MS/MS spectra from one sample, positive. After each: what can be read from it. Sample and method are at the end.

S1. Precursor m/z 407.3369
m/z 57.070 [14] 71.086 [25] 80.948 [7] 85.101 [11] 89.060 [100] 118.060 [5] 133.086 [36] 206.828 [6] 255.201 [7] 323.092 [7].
[M+H]+ of C22H46O6; probably Laureth-5, CCCCCCCCCCCCOCCOCCOCCOCCOCCO or a near isomer. Observed at 7.1 min.
Possible structures for C22H46O6 [M+H]+ (probability): Laureth-5, CCCCCCCCCCCCOCCOCCOCCOCCOCCO 76% | something else 24%

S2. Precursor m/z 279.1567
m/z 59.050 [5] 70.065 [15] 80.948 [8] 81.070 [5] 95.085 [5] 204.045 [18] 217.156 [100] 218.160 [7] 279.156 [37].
By mass alone: 95.085 C7H11+, 70.065 C4H8N+. Commonly read as 70.065 (proline immonium), though other structures fit. Observed at 4.1 min.

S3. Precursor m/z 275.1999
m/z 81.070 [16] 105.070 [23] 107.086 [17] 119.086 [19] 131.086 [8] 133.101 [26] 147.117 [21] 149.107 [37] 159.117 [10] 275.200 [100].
The ion is C18H27O2+. Class: Fatty Acyls. Observed at 4.2 min.

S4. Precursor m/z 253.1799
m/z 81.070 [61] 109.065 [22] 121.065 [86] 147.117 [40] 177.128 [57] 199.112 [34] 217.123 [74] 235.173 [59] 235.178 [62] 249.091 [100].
The ion is C15H25O3+. Observed at 3.2 min.

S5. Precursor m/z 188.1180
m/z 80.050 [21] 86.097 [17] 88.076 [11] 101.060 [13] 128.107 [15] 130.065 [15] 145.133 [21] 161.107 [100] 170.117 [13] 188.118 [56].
Precursor loses HCN to 161.107. Ion C11H14N3+, likely [M+H]+ of C11H13N3; structure open. Observed at 0.7 min.

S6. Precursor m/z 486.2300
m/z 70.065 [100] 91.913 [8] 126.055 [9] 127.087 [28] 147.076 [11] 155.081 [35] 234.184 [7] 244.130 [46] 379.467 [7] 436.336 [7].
Tentative composition C19H32N7O8+. Observed at 2.7 min.
Possible structures for C19H31N7O8 [M+H]+ (probability): NCC(=O)N1CCCC1C(=O)NC(CCC(N)=O)C(=O)NCC(=O)NC(CCC(N)=O)C(=O)O (in silico) 10% | something else 90%

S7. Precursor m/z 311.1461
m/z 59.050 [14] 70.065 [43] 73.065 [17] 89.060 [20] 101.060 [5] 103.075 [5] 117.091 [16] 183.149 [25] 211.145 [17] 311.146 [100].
By mass alone: 117.091 C6H13O2+, 89.060 C4H9O2+, 73.065 C4H9O+, 70.065 C4H8N+, 59.050 C3H7O+. Commonly read as 89.060 (polyethylene glycol unit), 70.065 (proline immonium), though other structures fit. Observed at 3.2 min.

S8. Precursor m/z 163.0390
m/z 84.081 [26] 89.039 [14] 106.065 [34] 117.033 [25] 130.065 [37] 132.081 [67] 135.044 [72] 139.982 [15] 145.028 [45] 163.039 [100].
Precursor loses H2O to 145.028, CO to 135.044, CH2O2 to 117.033, C2H2O3 to 89.039. By mass alone: 89.039 C7H5+, 84.081 C5H10N+. Commonly read as 84.081 (lysine or pipecolate immonium), though other structures fit. Observed at 2.0 min.

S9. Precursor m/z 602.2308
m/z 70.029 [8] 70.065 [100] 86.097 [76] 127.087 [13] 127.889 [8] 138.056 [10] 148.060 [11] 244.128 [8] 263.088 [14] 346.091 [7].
Ion C24H36N5O13+, likely [M+H]+ of C24H35N5O13; structure open. A better scan would help confirm this. Observed at 2.1 min.

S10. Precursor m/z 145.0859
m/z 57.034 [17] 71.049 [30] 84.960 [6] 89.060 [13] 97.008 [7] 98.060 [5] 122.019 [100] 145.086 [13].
The ion is C7H13O3+. Some main peaks are unassigned, so the spectrum may be mixed. Observed at 1.3 min.

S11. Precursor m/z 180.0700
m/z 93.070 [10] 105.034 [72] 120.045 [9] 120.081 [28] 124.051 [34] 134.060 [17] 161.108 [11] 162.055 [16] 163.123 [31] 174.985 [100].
By mass alone: 120.081 C8H10N+. Commonly read as 120.081 (phenylalanine immonium), though other structures fit. Observed at 1.5 min.

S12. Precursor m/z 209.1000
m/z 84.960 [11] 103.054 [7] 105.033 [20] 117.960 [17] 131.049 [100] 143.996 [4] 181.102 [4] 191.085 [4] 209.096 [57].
By mass alone: 103.054 C8H7+. Ranked ion formulas (unconfirmed): C12H17OS+ (49% of fragment height). Observed at 6.5 min.

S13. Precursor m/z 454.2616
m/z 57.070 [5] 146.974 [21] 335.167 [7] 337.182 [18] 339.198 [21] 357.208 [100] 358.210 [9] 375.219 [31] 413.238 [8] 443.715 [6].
By mass alone: 57.070 C4H9+. Observed at 8.5 min.

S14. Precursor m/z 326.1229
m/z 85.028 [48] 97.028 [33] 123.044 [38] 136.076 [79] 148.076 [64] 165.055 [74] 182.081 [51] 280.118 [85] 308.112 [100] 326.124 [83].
Precursor loses H2O to 308.112, CH2O2 to 280.118, C8H13NO5 to 123.044. [M+H-H2O]+ of C15H21NO8; probably N-Fructosyl tyrosine, O=C(O)C(Cc1ccc(O)cc1)NCC1(O)OC(CO)C(O)C1O or a near isomer. Class: Carboxylic acids and derivatives. Observed at 0.4 min.
Possible structures for C15H21NO8 [M+H-H2O]+ (probability): N-Fructosyl tyrosine, O=C(O)C(Cc1ccc(O)cc1)NCC1(O)OC(CO)C(O)C1O 25% | N-(1-deoxy-fructopyranos-1-yl)-tyrosine betaine, O=C(O)C(Cc1ccc(O)cc1)NCC1(O)OCC(O)C(O)C1O 12% | O=C(O)C(Cc1ccc(O)cc1)NCC(=O)C(O)C(O)C(O)CO 8% | O=C(O)C(Cc1ccc(O)cc1)NC1(CO)OC(CO)C(O)C1O 7% | something else 48%

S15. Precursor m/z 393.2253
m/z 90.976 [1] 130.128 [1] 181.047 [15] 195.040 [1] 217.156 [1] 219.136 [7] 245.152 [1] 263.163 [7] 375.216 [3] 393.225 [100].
Precursor loses H2O to 375.216. Tentative composition C20H34NaO6+. Observed at 4.2 min.

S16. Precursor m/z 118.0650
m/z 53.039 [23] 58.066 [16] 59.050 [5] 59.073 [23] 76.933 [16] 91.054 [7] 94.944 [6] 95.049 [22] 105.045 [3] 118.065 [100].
Precursor loses HCN to 91.054. The ion is C8H8N+. Observed at 5.8 min.

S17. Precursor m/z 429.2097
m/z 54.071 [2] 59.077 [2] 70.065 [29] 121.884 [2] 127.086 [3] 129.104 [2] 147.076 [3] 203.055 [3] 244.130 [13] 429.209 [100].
By mass alone: 147.076 C5H11N2O3+, 70.065 C4H8N+. Commonly read as 70.065 (proline immonium), though other structures fit. Observed at 1.9 min.

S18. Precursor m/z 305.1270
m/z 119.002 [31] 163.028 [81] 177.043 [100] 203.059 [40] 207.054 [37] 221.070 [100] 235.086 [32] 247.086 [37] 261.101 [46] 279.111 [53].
No annotation. Observed at 2.4 min.

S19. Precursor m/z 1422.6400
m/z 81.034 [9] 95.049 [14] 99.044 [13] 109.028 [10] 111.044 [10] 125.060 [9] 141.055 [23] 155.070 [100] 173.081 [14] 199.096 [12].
By mass alone: 155.070 C8H11O3+, 141.055 C7H9O3+, 111.044 C6H7O2+, 99.044 C5H7O2+, 95.049 C6H7O+. Observed at 5.5 min.

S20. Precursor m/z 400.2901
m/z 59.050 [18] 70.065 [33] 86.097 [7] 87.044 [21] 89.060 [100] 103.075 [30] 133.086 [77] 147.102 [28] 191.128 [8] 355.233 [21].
Precursor loses C2H7N to 355.233. Tentative composition C18H42NO8+. Observed at 2.8 min.

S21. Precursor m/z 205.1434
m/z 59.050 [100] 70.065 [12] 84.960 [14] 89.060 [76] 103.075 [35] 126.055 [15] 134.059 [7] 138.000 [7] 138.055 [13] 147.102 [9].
By mass alone: 147.102 C7H15O3+, 103.075 C5H11O2+, 89.060 C4H9O2+, 70.065 C4H8N+, 59.050 C3H7O+. Commonly read as 89.060 (polyethylene glycol unit), though other structures fit. Observed at 2.0 min.

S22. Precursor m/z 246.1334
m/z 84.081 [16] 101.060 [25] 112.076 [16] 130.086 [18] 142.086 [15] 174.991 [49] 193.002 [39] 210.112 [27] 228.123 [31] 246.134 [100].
Precursor loses H2O to 228.123, 2 H2O to 210.112, C6H10O5 to 84.081. The ion is C11H20NO5+. Observed at 0.4 min.

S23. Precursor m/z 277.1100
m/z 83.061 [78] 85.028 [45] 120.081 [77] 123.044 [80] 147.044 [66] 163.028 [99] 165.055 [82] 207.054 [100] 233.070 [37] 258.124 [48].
By mass alone: 120.081 C8H10N+, 85.028 C4H5O2+, 83.061 C4H7N2+. Commonly read as 120.081 (phenylalanine immonium), though other structures fit. Observed at 0.8 min.

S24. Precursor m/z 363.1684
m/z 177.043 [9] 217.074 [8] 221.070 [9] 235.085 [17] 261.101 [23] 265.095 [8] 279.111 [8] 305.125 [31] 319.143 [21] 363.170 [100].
Not annotated. Observed at 2.9 min.

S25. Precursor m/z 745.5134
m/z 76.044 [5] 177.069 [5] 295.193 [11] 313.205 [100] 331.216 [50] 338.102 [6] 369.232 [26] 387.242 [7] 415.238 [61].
Ranked ion formulas (unconfirmed): C39H74N2O9P+ (100% of fragment height). Observed at 7.8 min.

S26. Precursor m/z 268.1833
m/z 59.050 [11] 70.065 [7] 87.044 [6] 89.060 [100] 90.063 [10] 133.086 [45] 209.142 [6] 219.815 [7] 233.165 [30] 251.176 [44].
Ion C12H27O6+, likely [M+H]+ of C12H26O6; structure open. Class: Organooxygen compounds. What was isolated is the M+1 isotope of that ion. Observed at 2.5 min.

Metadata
Source: Homo sapiens
Mass spectrometer: Q Exactive
Sample: material: saliva; extract: 80% methanol; time: 19:00 h
Dataset: SEED - Saliva Dataset
Tags: saliva, human, SEED
